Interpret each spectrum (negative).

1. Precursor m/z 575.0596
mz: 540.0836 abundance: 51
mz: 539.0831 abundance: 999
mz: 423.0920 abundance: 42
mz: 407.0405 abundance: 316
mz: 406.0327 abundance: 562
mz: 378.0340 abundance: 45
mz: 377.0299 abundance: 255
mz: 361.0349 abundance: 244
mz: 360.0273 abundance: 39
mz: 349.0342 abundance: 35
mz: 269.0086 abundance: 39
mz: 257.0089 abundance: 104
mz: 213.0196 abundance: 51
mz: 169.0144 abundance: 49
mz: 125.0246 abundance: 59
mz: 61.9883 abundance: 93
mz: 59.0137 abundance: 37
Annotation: Neutral losses: HCl to 539.0831. Low-mass fragments fit 125.0246 C6H5O3-. CE 27.5.

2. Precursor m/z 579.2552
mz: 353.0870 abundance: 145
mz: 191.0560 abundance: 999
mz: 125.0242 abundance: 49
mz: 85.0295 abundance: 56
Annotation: Low-mass fragments fit 85.0295 C4H5O2-. Ranked ion formulas (unconfirmed): C28H39N2O11-, score 0.14. CE 27.5.

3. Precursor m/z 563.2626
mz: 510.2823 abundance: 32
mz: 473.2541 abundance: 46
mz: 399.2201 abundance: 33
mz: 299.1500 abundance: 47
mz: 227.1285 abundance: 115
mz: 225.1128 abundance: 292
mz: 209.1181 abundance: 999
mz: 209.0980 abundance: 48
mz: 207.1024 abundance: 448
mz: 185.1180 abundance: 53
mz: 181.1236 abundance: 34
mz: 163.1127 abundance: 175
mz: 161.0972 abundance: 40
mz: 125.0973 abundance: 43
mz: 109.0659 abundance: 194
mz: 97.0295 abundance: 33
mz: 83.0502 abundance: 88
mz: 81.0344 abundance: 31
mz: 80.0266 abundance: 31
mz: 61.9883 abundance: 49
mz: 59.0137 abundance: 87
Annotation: Low-mass fragments fit 163.1127 C11H15O-, 109.0659 C7H9O-, 83.0502 C5H7O-, 59.0137 C2H3O2-. CE 27.5.

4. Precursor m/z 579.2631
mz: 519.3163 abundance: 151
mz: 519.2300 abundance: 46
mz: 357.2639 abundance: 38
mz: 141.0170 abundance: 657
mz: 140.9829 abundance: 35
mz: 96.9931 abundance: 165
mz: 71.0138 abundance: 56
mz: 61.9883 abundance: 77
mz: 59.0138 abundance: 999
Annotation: Low-mass fragments fit 71.0138 C3H3O2-, 59.0138 C2H3O2-. CE 27.5.

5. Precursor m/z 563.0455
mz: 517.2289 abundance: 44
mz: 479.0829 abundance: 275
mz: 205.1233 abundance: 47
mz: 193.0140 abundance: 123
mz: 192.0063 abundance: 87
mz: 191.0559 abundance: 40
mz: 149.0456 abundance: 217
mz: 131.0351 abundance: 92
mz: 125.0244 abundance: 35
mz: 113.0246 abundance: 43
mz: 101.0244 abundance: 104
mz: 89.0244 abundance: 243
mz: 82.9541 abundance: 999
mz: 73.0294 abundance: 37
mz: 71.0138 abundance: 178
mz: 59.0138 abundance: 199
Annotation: Low-mass fragments fit 149.0456 C5H9O5-, 131.0351 C5H7O4-, 101.0244 C4H5O3-, 89.0244 C3H5O3-, 71.0138 C3H3O2-, 59.0138 C2H3O2-. Often a marker: 89.0244 (lactate); isomers are possible. CE 27.5.

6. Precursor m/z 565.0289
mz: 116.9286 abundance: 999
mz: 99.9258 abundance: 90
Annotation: Likely inorganic or metal-containing ion. CE 27.5.

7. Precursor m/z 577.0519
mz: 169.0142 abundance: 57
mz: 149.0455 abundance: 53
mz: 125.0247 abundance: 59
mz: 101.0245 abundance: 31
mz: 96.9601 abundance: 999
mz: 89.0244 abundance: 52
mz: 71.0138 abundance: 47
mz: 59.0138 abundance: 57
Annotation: Low-mass fragments fit 149.0455 C5H9O5-, 125.0247 C6H5O3-, 89.0244 C3H5O3-, 59.0138 C2H3O2-. CE 27.5.

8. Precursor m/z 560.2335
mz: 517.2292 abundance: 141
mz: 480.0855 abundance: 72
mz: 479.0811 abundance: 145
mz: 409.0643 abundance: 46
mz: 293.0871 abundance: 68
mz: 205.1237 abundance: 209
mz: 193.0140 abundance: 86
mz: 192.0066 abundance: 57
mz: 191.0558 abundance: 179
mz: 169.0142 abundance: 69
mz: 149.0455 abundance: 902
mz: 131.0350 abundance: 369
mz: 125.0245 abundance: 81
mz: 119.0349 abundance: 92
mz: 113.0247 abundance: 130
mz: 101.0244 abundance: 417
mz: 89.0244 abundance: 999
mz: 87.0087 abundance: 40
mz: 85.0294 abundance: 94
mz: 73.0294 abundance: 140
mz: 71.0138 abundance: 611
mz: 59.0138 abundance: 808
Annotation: Tentative composition C25H38NO13-. CE 27.5.
Annotated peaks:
- 59.0138 = C2H3O2-
- 71.0138 = C3H3O2-
- 73.0294 = C3H5O2-
- 85.0294 = C4H5O2-
- 87.0087 = C3H3O3-
- 89.0244 = C3H5O3-
- 101.0244 = C4H5O3-
- 113.0247 = C5H5O3-
- 119.0349 = C4H7O4-
- 125.0245 = C6H5O3-
- 131.0350 = C5H7O4-
- 149.0455 = C5H9O5-
- 169.0142 = C7H5O5-
- 191.0558 = C7H11O6-
- 193.0140 = C9H5O5-
- 205.1237 = C13H17O2-
- 293.0871 = C11H17O9-
- 517.2292 = C24H37O12-

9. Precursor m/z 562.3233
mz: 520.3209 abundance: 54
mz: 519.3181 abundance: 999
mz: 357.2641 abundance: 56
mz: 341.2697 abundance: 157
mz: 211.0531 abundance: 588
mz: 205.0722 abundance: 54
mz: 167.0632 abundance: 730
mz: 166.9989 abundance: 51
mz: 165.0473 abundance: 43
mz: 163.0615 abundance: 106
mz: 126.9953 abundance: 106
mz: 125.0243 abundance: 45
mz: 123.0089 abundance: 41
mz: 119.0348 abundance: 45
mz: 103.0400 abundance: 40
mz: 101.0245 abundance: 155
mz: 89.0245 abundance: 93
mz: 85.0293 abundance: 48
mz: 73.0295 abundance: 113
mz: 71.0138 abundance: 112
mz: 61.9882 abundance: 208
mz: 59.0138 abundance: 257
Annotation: Tentative composition C27H48NO11-. CE 27.5.
Annotated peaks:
- 59.0138 = C2H3O2-
- 71.0138 = C3H3O2-
- 73.0295 = C3H5O2-
- 85.0293 = C4H5O2-
- 89.0245 = C3H5O3-
- 101.0245 = C4H5O3-
- 103.0400 = C4H7O3-
- 119.0348 = C4H7O4-
- 125.0243 = C6H5O3-
- 163.0615 = C6H11O5-
- 205.0722 = C8H13O6-
- 341.2697 = C20H37O4-
- 357.2641 = C20H37O5-
- 519.3181 = C26H47O10-

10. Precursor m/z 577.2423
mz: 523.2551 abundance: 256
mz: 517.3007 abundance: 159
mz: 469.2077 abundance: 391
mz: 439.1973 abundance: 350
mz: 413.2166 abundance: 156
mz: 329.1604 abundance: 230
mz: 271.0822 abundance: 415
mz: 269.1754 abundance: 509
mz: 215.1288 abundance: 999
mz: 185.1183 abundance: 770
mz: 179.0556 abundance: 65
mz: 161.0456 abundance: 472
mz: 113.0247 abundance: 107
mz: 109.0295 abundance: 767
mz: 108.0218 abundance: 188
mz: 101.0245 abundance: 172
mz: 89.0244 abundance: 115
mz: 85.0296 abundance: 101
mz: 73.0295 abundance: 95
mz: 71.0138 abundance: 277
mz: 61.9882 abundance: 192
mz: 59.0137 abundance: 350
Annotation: Low-mass fragments fit 161.0456 C6H9O5-, 113.0247 C5H5O3-, 109.0295 C6H5O2-, 101.0245 C4H5O3-, 89.0244 C3H5O3-, 85.0296 C4H5O2-, 73.0295 C3H5O2-, 71.0138 C3H3O2-, 59.0137 C2H3O2-. Often a marker: 161.0456 (hexose fragment); isomers are possible. CE 27.5.

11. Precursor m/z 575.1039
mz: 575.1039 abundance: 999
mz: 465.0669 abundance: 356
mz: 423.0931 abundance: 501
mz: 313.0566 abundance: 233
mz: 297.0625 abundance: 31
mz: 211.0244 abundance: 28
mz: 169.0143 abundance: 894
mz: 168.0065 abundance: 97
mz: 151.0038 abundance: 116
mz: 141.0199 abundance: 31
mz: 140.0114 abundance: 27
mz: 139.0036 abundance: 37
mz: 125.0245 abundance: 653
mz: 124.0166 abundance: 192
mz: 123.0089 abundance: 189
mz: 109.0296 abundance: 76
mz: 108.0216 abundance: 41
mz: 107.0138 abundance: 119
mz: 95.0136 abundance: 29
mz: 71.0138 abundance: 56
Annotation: Tentatively 2,6-di-O-galloylarbutin, O=C(OCC1OC(Oc2ccc(O)cc2)C(OC(=O)c2cc(O)c(O)c(O)c2)C(O)C1O)c1cc(O)c(O)c(O)c1 or a related isomer (C26H24O15, [M-H]-). CE 27.5.
Annotated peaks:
- 71.0138 = C3H3O2-
- 109.0296 = C6H5O2-
- 124.0166 = C6H4O3-•
- 125.0245 = C6H5O3-
- 168.0065 = C7H4O5-•
- 169.0143 = C7H5O5-
- 313.0566 = C13H13O9-
- 423.0931 = C19H19O11-
- 465.0669 = C20H17O13-
- 575.1039 = precursor
Possible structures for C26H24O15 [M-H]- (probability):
- 2,6-di-O-galloylarbutin, O=C(OCC1OC(Oc2ccc(O)cc2)C(OC(=O)c2cc(O)c(O)c(O)c2)C(O)C1O)c1cc(O)c(O)c(O)c1 (13%)
- O=C(OC1C(Oc2ccc(O)cc2)OC(CO)C(O)C1OC(=O)c1cc(O)c(O)c(O)c1)c1cc(O)c(O)c(O)c1 (3%)
- something else (84%)

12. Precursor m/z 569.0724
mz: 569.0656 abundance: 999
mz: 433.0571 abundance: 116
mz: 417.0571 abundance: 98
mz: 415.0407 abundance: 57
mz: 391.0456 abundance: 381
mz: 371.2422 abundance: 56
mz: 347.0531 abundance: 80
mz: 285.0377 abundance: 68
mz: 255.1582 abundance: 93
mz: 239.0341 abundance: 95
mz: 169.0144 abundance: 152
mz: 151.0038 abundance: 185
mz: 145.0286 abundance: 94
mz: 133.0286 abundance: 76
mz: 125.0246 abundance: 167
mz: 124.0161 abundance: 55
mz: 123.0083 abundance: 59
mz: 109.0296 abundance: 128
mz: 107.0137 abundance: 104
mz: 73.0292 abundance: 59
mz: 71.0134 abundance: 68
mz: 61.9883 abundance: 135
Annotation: Low-mass fragments fit 125.0246 C6H5O3-, 109.0296 C6H5O2-, 73.0292 C3H5O2-, 71.0134 C3H3O2-. CE 27.5.

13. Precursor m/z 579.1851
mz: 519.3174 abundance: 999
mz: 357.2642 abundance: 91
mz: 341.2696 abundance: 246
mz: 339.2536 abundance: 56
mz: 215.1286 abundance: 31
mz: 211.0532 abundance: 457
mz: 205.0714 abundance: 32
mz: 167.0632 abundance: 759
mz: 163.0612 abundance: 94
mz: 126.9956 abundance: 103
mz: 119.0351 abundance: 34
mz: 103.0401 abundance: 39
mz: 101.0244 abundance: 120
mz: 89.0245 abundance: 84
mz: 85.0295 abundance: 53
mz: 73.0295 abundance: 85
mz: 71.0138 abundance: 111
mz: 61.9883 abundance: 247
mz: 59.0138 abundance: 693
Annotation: Low-mass fragments fit 163.0612 C6H11O5-, 101.0244 C4H5O3-, 89.0245 C3H5O3-, 85.0295 C4H5O2-, 73.0295 C3H5O2-, 71.0138 C3H3O2-, 59.0138 C2H3O2-. CE 27.5.

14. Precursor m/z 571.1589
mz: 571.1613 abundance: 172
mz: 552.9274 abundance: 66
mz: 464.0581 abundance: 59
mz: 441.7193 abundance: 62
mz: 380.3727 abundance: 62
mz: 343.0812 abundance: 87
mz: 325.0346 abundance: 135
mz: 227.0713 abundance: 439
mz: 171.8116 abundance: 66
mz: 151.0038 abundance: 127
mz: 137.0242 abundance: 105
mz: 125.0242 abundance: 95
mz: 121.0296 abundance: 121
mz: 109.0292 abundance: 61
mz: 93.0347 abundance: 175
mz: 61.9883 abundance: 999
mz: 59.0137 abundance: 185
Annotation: Low-mass fragments fit 125.0242 C6H5O3-, 109.0292 C6H5O2-, 93.0347 C6H5O-, 59.0137 C2H3O2-. Often a marker: 93.0347 (phenolate); isomers are possible. CE 27.5.

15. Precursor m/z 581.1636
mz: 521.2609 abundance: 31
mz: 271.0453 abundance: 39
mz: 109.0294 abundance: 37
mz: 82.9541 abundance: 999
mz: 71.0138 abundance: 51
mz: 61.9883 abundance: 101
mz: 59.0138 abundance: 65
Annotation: Low-mass fragments fit 71.0138 C3H3O2-, 59.0138 C2H3O2-. CE 27.5.

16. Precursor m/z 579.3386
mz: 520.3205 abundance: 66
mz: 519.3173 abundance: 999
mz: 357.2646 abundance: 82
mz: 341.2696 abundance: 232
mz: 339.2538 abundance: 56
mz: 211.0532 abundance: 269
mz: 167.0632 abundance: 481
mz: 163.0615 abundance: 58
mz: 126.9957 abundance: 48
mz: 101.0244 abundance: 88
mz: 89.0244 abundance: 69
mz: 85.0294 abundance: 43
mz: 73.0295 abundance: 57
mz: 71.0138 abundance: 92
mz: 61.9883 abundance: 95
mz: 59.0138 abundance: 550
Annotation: Likely formula C26H48O10 ([M+CH3COO]-, ion C28H51O12-). CE 27.5.
Annotated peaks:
- 59.0138 = C2H3O2-
- 71.0138 = C3H3O2-
- 73.0295 = C3H5O2-
- 85.0294 = C4H5O2-
- 89.0244 = C3H5O3-
- 101.0244 = C4H5O3-
- 163.0615 = C6H11O5-
- 339.2538 = C20H35O4-
- 341.2696 = C20H37O4-
- 357.2646 = C20H37O5-
- 519.3173 = C26H47O10-

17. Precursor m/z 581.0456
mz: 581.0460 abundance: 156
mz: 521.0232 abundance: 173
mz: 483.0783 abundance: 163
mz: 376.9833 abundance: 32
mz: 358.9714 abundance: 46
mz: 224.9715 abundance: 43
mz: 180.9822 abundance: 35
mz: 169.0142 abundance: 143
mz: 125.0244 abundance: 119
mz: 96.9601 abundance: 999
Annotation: Neutral losses: C2H4O2 to 521.0232. Low-mass fragments fit 125.0244 C6H5O3-. CE 27.5.

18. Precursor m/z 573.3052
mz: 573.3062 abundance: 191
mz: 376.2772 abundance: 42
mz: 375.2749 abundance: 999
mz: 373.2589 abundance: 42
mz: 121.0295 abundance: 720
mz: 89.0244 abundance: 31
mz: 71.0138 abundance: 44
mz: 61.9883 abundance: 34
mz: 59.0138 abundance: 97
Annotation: Low-mass fragments fit 59.0138 C2H3O2-. Ranked ion formulas (unconfirmed): C32H45O9-, score 0.19. CE 27.5.

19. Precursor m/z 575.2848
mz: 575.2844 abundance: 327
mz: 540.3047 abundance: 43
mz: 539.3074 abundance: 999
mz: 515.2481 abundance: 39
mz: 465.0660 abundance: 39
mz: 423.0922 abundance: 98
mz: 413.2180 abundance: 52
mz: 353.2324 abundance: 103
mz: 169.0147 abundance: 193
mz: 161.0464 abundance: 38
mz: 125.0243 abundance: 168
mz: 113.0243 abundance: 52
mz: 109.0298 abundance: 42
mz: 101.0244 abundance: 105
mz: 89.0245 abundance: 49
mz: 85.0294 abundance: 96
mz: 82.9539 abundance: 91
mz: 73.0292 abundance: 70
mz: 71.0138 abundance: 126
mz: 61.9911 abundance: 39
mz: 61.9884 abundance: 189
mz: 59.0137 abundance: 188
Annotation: Neutral losses: HCl to 539.3074. Low-mass fragments fit 125.0243 C6H5O3-, 113.0243 C5H5O3-, 101.0244 C4H5O3-, 85.0294 C4H5O2-, 73.0292 C3H5O2-, 71.0138 C3H3O2-, 59.0137 C2H3O2-. CE 27.5.

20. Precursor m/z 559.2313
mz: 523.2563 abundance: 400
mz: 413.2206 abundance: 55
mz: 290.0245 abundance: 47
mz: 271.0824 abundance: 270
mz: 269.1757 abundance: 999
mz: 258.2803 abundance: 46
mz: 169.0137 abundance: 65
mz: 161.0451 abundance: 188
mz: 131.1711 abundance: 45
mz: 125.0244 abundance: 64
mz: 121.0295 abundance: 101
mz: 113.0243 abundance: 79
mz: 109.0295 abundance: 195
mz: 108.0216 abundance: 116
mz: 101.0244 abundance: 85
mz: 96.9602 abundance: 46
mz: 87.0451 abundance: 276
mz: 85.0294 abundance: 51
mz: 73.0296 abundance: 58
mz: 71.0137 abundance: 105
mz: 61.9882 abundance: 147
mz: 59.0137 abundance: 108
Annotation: Tentative composition C27H40ClO10-. CE 27.5.
Annotated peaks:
- 59.0137 = C2H3O2-
- 71.0137 = C3H3O2-
- 73.0296 = C3H5O2-
- 85.0294 = C4H5O2-
- 87.0451 = C4H7O2-
- 101.0244 = C4H5O3-
- 108.0216 = C6H4O2-•
- 109.0295 = C6H5O2-
- 113.0243 = C5H5O3-
- 121.0295 = C7H5O2-
- 125.0244 = C6H5O3-
- 161.0451 = C6H9O5-
- 169.0137 = C7H5O5-
- 269.1757 = C15H25O4-
- 271.0824 = C12H15O7-
- 523.2563 = C27H39O10-

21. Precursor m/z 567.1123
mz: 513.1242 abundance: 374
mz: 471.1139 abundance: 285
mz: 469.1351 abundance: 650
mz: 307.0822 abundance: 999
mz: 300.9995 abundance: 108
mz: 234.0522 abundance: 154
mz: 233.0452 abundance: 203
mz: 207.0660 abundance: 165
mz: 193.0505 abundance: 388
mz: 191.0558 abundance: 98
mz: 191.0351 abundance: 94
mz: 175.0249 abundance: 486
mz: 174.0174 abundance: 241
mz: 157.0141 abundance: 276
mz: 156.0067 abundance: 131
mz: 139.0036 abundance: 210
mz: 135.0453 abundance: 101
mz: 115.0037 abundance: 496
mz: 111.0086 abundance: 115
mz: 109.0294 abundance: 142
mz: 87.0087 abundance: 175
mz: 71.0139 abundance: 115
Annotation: Neutral losses: H3PO4 to 469.1351. Low-mass fragments fit 115.0037 C4H3O4-, 111.0086 C5H3O3-, 109.0294 C6H5O2-, 87.0087 C3H3O3-, 71.0139 C3H3O2-. Ranked ion formulas (unconfirmed): C22H28ClO15-, score 0.17. CE 27.5.

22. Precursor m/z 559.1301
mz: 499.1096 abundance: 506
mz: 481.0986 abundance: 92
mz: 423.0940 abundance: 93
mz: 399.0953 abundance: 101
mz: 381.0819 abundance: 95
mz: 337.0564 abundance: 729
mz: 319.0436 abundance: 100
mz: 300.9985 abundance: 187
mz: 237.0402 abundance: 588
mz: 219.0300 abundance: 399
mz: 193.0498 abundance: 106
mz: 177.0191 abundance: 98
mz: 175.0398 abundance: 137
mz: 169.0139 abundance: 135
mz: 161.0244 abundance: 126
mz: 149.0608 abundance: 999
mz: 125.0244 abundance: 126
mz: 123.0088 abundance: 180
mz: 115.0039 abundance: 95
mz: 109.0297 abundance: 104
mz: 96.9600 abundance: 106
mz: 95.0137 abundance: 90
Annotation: Tentative composition C23H27O16-. CE 27.5.
Annotated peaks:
- 95.0137 = C5H3O2-
- 109.0297 = C6H5O2-
- 115.0039 = C4H3O4-
- 125.0244 = C6H5O3-
- 149.0608 = C9H9O2-
- 161.0244 = C9H5O3-
- 169.0139 = C7H5O5-
- 175.0398 = C10H7O3-
- 177.0191 = C9H5O4-
- 193.0498 = C10H9O4-
- 219.0300 = C11H7O5-
- 237.0402 = C11H9O6-
- 337.0564 = C15H13O9-
- 381.0819 = C17H17O10-
- 423.0940 = C19H19O11-
- 481.0986 = C21H21O13-
- 499.1096 = C21H23O14-

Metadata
Source given for the study: Bergenia purpurascens
Mass spectrometer: Q Exactive
Title: Reference metabolome of Bergenia purpurascens, several tissues, redundant spectra removed
